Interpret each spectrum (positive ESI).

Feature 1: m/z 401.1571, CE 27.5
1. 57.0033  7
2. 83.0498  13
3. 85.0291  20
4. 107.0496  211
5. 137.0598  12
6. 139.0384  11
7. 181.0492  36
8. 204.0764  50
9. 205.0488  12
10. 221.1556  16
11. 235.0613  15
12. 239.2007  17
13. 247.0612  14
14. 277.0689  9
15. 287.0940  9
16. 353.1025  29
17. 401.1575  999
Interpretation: Fragment formulas: 181.0492 C9H9O4+, 107.0496 C7H7O+, 85.0291 C4H5O2+. Ion C20H26NaO7+, likely [M+Na]+ of C20H26O7; structure open. Estimated probability 0.72.
Candidates for C20H26O7 [M+Na]+, with the chance of each: 4,7,9,9'-Tetrahydroxy-3,3'-dimethoxy-8-O-4'-neolignan, COc1cc(C(O)C(CO)Oc2ccc(CCCO)cc2OC)ccc1O (0.17); something else (0.83)

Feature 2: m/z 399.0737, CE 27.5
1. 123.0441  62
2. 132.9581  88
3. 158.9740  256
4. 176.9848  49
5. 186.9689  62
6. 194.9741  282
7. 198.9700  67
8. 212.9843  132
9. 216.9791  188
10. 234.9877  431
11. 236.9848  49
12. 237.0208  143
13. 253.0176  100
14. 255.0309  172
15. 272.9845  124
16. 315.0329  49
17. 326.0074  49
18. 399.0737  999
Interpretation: Losses from the precursor: C6H10O5 to 237.0208. Fragments with one fitting formula: 123.0441 C7H7O2+. Ranked ion formulas (unconfirmed): C15H22NaO7P2+, score 0.19.

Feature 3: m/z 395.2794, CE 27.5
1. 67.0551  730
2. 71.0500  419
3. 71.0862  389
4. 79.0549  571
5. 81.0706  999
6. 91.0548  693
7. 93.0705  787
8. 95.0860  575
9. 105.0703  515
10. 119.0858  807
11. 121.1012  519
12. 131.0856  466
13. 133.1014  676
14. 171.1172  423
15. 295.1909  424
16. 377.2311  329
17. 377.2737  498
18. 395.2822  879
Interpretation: Fragments with one fitting formula: 171.1172 C13H15+, 133.1014 C10H13+, 131.0856 C10H11+, 121.1012 C9H13+, 119.0858 C9H11+, 105.0703 C8H9+, 95.0860 C7H11+, 91.0548 C7H7+. Commonly read as 91.0548 (benzyl or tropylium), though other structures fit.

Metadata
Organism listed for the study: Taxus wallichiana var. chinensis
MS platform: Q Exactive
Data set: Reference metabolome of Taxus wallichiana var. chinensis, several tissues, redundant spectra removed
